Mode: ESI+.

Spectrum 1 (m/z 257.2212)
241.199 23,
240.196 100 = C14H26NO2+ loss of NH3,
222.189 4,
213.163 7,
212.204 4,
204.177 3,
195.197 5,
195.177 3,
194.190 19 = C13H24N+ loss of CH5NO2,
177.164 7 = C13H21+ loss of CH8N2O2,
138.129 3,
135.118 4,
121.101 6 = C9H13+,
109.102 7,
107.087 5,
105.071 3,
97.102 4 = C7H13+,
95.085 10 = C7H11+,
93.071 3,
83.086 5 = C6H11+,
81.070 9 = C6H9+,
69.071 5 = C5H9+,
67.055 2,
57.071 2
Call: Likely formula C14H28N2O2 ([M+H]+, ion C14H29N2O2+). Likely class: Fatty Acyls. Estimated probability 0.77. Eluted at 217 s.
Ranked candidates: tetradecanediamide, NC(=O)CCCCCCCCCCCCC(N)=O as [M+H]+ 0.44; 13-cyanotridecanoic acid, N#CCCCCCCCCCCCCC(=O)O as [M+NH4]+ 0.07; none of these 0.49

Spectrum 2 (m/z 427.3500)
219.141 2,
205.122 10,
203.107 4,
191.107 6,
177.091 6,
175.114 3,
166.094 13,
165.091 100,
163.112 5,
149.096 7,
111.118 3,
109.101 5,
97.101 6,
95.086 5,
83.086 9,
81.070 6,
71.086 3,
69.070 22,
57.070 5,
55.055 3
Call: Small ions: 97.101 C7H13+, 83.086 C6H11+, 81.070 C6H9+, 69.070 C5H9+. Eluted at 348 s.

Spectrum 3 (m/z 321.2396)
303.231 80 = C20H31O2+ loss of H2O,
199.149 38,
193.159 41 = C13H21O+,
189.167 27,
175.148 54 = C13H19+,
173.135 23,
161.135 22,
159.119 25,
153.128 38 = C10H17O+,
147.117 32 = C11H15+,
145.102 35 = C11H13+,
135.117 100 = C10H15+,
133.103 33,
127.114 22,
126.024 26,
123.118 23,
121.101 43 = C9H13+,
119.086 58 = C9H11+,
109.101 78 = C8H13+,
107.086 95 = C8H11+,
105.070 29 = C8H9+,
95.086 68 = C7H11+,
95.049 67 = C6H7O+,
93.070 58 = C7H9+,
81.070 60 = C6H9+,
71.049 46 = C4H7O+,
69.071 20 = C5H9+,
67.055 22 = C5H7+
Call: Likely formula C20H32O3 ([M+H]+, ion C20H33O3+). Estimated probability 0.77. Eluted at 287 s.

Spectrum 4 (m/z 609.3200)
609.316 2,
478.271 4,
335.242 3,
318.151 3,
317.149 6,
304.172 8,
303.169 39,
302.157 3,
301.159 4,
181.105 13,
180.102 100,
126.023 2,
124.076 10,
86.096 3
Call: Likely formula C33H42N4O7 ([M+H]+, ion C33H43N4O7+). The selected precursor is its M+2 isotope peak. Estimated probability 0.76. Eluted at 213 s.

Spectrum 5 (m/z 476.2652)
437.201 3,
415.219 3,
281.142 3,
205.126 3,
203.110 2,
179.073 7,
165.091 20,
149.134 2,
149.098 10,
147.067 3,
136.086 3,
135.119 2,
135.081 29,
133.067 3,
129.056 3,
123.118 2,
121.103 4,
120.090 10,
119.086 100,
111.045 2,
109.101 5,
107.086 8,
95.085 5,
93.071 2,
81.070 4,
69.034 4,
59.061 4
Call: Small ions: 119.086 C9H11+, 107.086 C8H11+. Eluted at 296 s.

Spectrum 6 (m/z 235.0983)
235.100 10,
219.140 8,
216.140 4,
213.926 10,
213.099 3,
211.084 5,
202.078 5,
201.130 3,
189.092 3,
179.110 12,
177.055 3,
176.079 15,
175.115 3,
175.076 100 = C11H11O2+ loss of C2H4O2,
159.118 3,
157.067 3,
145.102 3,
133.102 4 = C10H13+,
121.102 3,
120.082 8,
109.102 3,
105.070 3,
95.086 3,
93.070 4 = C7H9+,
81.071 5 = C6H9+,
69.070 4 = C5H9+,
57.071 9 = C4H9+,
56.965 7
Call: Likely formula C13H14O4 ([M+H]+, ion C13H15O4+). Estimated probability 0.78. Eluted at 180 s.

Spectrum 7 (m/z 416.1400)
292.129 18 = C16H20O5+•,
291.122 100 = C16H19O5+,
286.159 9,
273.117 10 = C13H21O4S+,
263.128 30 = C15H19O4+,
259.100 25 = C12H19O4S+,
258.160 33 = C17H22O2+•,
249.115 12 = C11H21O4S+,
241.135 13,
232.106 13,
231.101 42 = C14H15O3+,
217.086 21 = C13H13O3+,
211.060 36 = C10H11O5+,
199.078 13 = C10H15O2S+,
197.081 15 = C10H13O4+,
189.094 8 = C9H17O2S+,
170.062 12 = C8H12NOS+,
159.094 23,
143.120 10,
132.104 9,
130.065 13 = C9H8N+,
129.104 10,
126.022 61 = C2H8NO3S+,
120.081 19 = C8H10N+,
86.096 88 = C5H12N+,
84.082 12 = C5H10N+,
72.081 31 = C4H10N+,
70.065 48 = C4H8N+
Call: Likely formula C18H25NO8S ([M+H]+, ion C18H26NO8S+). Estimated probability 0.76. Eluted at 180 s.
Ranked candidates for C18H25NO8S [M+H]+: COC1=C(OC)C(=O)C(CC=C(C)CCC(=O)NCCS(=O)(=O)O)=C(C)C1=O (in silico) 0.21; none of these 0.79

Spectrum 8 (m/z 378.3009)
378.300 100 = C23H40NO3+ (precursor),
345.177 5,
327.164 6,
299.167 4,
286.237 16 = C16H32NO3+ loss of C7H8,
281.156 3,
270.246 5,
267.177 2,
254.215 7,
235.172 2,
194.048 3,
148.041 4,
133.103 4,
126.022 14,
123.057 6,
121.102 2 = C9H13+,
120.082 3,
119.087 2 = C9H11+,
109.102 5,
107.086 2 = C8H11+,
95.086 7 = C7H11+,
93.071 2 = C7H9+,
91.054 38 = C7H7+,
87.045 7 = C4H7O2+,
86.097 7 = C5H12N+,
81.070 8 = C6H9+,
69.071 5 = C5H9+,
58.066 9 = C3H8N+
Call: Composition C23H40NO3+; not identified further. A better scan would help confirm this. Estimated probability 0.96. Eluted at 206 s.

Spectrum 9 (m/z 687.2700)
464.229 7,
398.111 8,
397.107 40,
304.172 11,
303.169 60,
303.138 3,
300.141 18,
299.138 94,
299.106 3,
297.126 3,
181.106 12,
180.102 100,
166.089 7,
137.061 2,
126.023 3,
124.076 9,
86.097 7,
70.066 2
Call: Small ions: 124.076 C7H10NO+, 86.097 C5H12N+. Eluted at 226 s.

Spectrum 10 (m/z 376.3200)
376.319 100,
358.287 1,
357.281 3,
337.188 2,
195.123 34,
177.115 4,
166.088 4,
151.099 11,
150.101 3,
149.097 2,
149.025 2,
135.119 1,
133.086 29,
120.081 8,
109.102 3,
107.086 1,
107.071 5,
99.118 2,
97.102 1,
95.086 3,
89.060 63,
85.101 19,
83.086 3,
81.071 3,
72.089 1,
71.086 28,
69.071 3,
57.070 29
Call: Small ions: 120.081 C8H10N+, 109.102 C8H13+, 89.060 C4H9O2+, 85.101 C6H13+, 71.086 C5H11+, 57.070 C4H9+. Eluted at 335 s.

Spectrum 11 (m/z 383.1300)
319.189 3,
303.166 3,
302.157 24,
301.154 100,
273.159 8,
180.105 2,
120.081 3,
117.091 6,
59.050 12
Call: Small ions: 59.050 C3H7O+. Tentative formulas, best first: C17H24ClN4O2S+ (85% of fragment height). Eluted at 196 s.

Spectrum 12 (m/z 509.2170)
430.266 21,
429.261 55 = C24H38NaO5+ loss of SO3,
413.266 28 = C24H38NaO4+ loss of O4S,
412.254 30,
411.251 100 = C24H36NaO4+ loss of H2O4S,
357.277 4,
356.274 4,
355.269 6,
165.093 2,
161.134 2,
159.119 4,
147.119 4,
145.103 2,
135.118 4,
121.102 4,
120.067 6,
119.087 2,
109.101 7 = C8H13+,
100.077 4,
95.086 6 = C7H11+,
86.097 6,
81.071 3,
70.066 2
Call: Likely formula C24H38O8S ([M+Na]+, ion C24H38NaO8S+). Likely class: Steroids and steroid derivatives. A better scan would help confirm this. Estimated probability 0.88. Eluted at 225 s.

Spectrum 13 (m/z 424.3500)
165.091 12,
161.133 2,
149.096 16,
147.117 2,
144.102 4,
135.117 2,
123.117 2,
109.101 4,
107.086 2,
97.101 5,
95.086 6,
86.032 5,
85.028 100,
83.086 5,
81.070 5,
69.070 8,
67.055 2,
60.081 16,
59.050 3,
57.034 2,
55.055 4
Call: Small ions: 95.086 C7H11+, 85.028 C4H5O2+, 83.086 C6H11+, 69.070 C5H9+, 60.081 C3H10N+. Eluted at 312 s.

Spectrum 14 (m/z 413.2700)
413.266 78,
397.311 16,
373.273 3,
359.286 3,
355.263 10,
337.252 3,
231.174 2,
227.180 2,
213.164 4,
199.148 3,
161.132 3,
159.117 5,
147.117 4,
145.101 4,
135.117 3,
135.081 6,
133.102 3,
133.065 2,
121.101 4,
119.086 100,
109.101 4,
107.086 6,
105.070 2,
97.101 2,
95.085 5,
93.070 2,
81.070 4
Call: Small ions: 119.086 C9H11+, 107.086 C8H11+. Tentative formulas, best first: C26H37O4+ (88% of fragment height). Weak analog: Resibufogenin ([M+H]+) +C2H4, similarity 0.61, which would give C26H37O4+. Eluted at 303 s.

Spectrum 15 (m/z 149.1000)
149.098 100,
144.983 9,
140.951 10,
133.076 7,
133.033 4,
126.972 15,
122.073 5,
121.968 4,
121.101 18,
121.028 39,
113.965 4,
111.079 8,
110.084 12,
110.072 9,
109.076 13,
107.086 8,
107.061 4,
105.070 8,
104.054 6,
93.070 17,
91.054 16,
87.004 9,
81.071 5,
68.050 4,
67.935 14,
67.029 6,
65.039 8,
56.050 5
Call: No confident match or formula. Eluted at 324 s.

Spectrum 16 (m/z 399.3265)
399.326 100 = C27H43O2+ (precursor),
257.226 15 = C19H29+,
243.210 18 = C18H27+,
229.195 15 = C17H25+,
215.180 35 = C16H23+,
203.180 23 = C15H23+,
201.164 20 = C15H21+,
189.164 26 = C14H21+,
175.148 31 = C13H19+,
163.148 14 = C12H19+,
161.132 39 = C12H17+,
159.117 12 = C12H15+,
149.133 27 = C11H17+,
147.117 38 = C11H15+,
135.117 36 = C10H15+,
133.101 25 = C10H13+,
123.117 15 = C9H15+,
121.101 33 = C9H13+,
119.086 22 = C9H11+,
109.101 37 = C8H13+,
107.086 32 = C8H11+,
105.070 15 = C8H9+,
97.101 17 = C7H13+,
95.085 55 = C7H11+,
93.070 19 = C7H9+,
85.028 48 = C4H5O2+,
83.086 16 = C6H11+,
81.070 44 = C6H9+
Call: Best ion formula, uncertain: C27H43O2+. Estimated probability 0.80. Eluted at 304 s.

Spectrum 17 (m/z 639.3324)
508.342 4,
507.332 35,
506.331 100,
381.319 7 = C24H45OS+,
313.278 20 = C22H35N+•,
277.216 5 = C18H29O2+,
243.212 5 = C18H27+,
215.182 17 = C13H27S+,
201.167 20 = C12H25S+,
189.167 6 = C11H25S+,
175.151 14 = C10H23S+,
163.150 4,
161.134 7,
159.119 6,
149.134 5,
147.119 14,
135.118 6,
133.103 15,
126.022 27 = C2H8NO3S+,
125.097 5,
121.102 7 = C9H13+,
119.087 13 = C9H11+,
109.102 7 = C8H13+,
107.087 14,
105.071 5 = C8H9+,
95.086 20 = C7H11+,
86.097 4 = C5H12N+,
81.071 12 = C6H9+
Call: Likely formula C29H51NO9S2 ([M+NH4]+, ion C29H55N2O9S2+). Estimated probability 0.85. Eluted at 299 s.

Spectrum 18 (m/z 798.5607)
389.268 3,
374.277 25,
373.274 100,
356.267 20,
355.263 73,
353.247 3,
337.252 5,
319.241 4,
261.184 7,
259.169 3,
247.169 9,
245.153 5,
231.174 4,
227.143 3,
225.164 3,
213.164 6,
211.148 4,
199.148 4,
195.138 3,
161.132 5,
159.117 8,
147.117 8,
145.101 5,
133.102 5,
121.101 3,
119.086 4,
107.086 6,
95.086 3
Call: Small ions: 159.117 C12H15+, 147.117 C11H15+, 107.086 C8H11+. Eluted at 261 s.

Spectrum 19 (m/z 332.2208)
316.199 15,
315.195 55 = C20H27O3+ loss of NH3,
298.188 27,
297.184 100 = C20H25O2+ loss of H2O + NH3,
287.200 8 = C19H27O2+ loss of CH3NO,
285.184 6 = C19H25O2+ loss of CH5NO,
279.231 34,
270.193 11,
269.190 46 = C19H25O+ loss of CH5NO2,
252.183 6,
251.179 23 = C19H23+ loss of CH7NO3,
211.148 12 = C16H19+,
195.120 9,
159.117 6 = C12H15+,
157.101 7 = C12H13+,
149.133 6 = C11H17+,
147.117 8 = C11H15+,
133.101 8 = C10H13+,
123.117 8 = C9H15+,
121.101 8 = C9H13+,
113.096 7 = C7H13O+,
109.101 13 = C8H13+,
107.086 8 = C8H11+,
95.086 23 = C7H11+,
81.070 22 = C6H9+,
69.070 6 = C5H9+,
67.055 14 = C5H7+,
60.045 8
Call: Likely formula C20H26O3 ([M+NH4]+, ion C20H30NO3+). Estimated probability 0.86. Eluted at 241 s.

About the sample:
Species: Mus musculus
Mass spectrometer: Q Exactive
Material: feces
Method: RPLC positive mode Q Exactive
Treatment: air (control)
Health: healthy
Genotype: Ldlr knockout
Medium: high-fat diet
Time: age 14 weeks
Title: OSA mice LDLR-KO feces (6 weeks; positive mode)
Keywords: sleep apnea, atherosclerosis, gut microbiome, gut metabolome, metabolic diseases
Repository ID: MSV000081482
